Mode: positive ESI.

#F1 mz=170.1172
170.1174; 100 [precursor]
128.9505; 50
125.0960; 46 [C8H13O+ (CH3NO lost)]
107.0852; 46 [C8H11+ (CH5NO2 lost)]
97.1009; 39 [C7H13+ (C2H3NO2 lost)]
146.9612; 35
142.1226; 23 [C8H16NO+ (CO lost)]
152.1069; 23 [C9H14NO+ (H2O lost)]
83.0855; 23 [C6H11+ (C3H5NO2 lost)]
124.1121; 22 [C8H14N+ (CH2O2 lost)]
152.0704; 20
135.0800; 19 [C9H11O+ (H2O + NH3 lost)]
110.0597; 18 [C6H8NO+ (C3H8O lost)]
79.0542; 18 [C6H7+ (C3H9NO2 lost)]
124.0755; 16 [C7H10NO+ (C2H6O lost)]
128.0699; 16 [C6H10NO2+ (C3H6 lost)]
86.0599; 16 [C4H8NO+ (C5H8O lost)]
153.0909; 15 [C9H13O2+ (NH3 lost)]
139.0758; 10 [C8H11O2+ (CH5N lost)]
84.0442; 9 [C4H6NO+ (C5H10O lost)]
100.0756; 9 [C5H10NO+ (C4H6O lost)]
84.0808; 8 [C5H10N+ (C4H6O2 lost)]
Result: Ion formula C9H16NO2+; adduct and structure open. (p = 1.00). RT = 2.0 min.
Candidates for C9H17NO3 [M+H-H2O]+, with the chance of each: 9-amino-9-oxononanoic acid, NC(=O)CCCCCCCC(=O)O 10%; not listed 90%

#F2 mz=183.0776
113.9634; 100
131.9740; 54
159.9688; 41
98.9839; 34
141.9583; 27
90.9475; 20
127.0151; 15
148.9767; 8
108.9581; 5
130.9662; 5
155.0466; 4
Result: Tentative composition C6H16O4P+. A better scan would help confirm this. Some main peaks are unassigned, so the spectrum may be mixed. RT = 2.6 min

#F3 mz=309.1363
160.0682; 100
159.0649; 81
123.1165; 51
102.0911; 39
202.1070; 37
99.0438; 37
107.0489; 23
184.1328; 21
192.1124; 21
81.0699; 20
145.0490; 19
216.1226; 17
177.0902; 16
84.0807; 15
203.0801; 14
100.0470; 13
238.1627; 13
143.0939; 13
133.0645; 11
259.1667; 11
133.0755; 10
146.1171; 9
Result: Tentative composition C12H22NO8+. What was isolated is the M+1 isotope of that ion. (p = 0.85). RT = 2.8 min

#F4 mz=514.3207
215.1275; 100 [C11H19O4+]
259.1535; 13 [C13H23O5+]
303.1790; 10
89.0595; 8 [C4H9O2+]
479.2839; 8 [C23H43O10+ (H2O + NH3 lost)]
102.0911; 6
133.0857; 5 [C6H13O3+]
347.2063; 5
125.0957; 5 [C8H13O+]
Result: C23H48NO11+; most likely C23H44O11 as [M+NH4]+. No structure assigned. (p = 0.87). RT = 3.1 min.
Candidates for C23H44O11 [M+NH4]+, with the chance of each: O=C(O)CCCCCCCC(=O)OCCOCCOCCOCCOCCOCCOCCO (in silico) 15%; O=C(CCCCCCCC(=O)OCCOCCOCCOCCO)OCCOCCOCCO (in silico) 7%; not listed 78%

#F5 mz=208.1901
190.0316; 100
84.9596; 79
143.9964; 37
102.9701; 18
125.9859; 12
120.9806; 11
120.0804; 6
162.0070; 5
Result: Tentative composition C10H26NO3+. The call may need more than this one scan. Some main peaks are unassigned, so the spectrum may be mixed. RT = 3.3 min

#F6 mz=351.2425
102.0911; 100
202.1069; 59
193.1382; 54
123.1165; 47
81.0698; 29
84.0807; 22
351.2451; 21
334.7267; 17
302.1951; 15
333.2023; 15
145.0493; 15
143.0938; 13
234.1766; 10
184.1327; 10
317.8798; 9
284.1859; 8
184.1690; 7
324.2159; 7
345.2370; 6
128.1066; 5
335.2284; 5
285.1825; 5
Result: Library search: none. No formula scored well. Fragments with one fitting formula: 145.0493 C6H9O4+, 128.1066 C7H14NO+, 123.1165 C9H15+, 102.0911 C5H12NO+, 84.0807 C5H10N+, 81.0698 C6H9+. RT = 3.5 min

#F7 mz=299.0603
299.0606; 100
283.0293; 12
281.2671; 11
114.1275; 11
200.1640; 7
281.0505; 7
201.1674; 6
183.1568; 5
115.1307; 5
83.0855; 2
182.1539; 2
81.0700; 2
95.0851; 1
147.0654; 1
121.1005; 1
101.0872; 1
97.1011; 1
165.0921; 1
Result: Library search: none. No formula scored well. Precursor loses H2O to 281.0505. Fragments with one fitting formula: 97.1011 C7H13+, 95.0851 C7H11+, 83.0855 C6H11+, 81.0700 C6H9+. RT = 3.7 min

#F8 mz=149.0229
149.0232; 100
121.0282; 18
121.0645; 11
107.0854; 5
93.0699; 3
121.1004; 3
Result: Ion formula C8H5O3+; adduct and structure open. RT = 4.1 min

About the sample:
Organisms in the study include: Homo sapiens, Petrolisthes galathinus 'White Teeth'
Mass spectrometer: Q Exactive
Preparation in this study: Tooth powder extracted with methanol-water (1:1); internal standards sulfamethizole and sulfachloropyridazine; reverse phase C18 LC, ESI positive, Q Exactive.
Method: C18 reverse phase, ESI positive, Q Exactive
Extract: methanol-water (1:1)
Title: phase2 1000 teeth
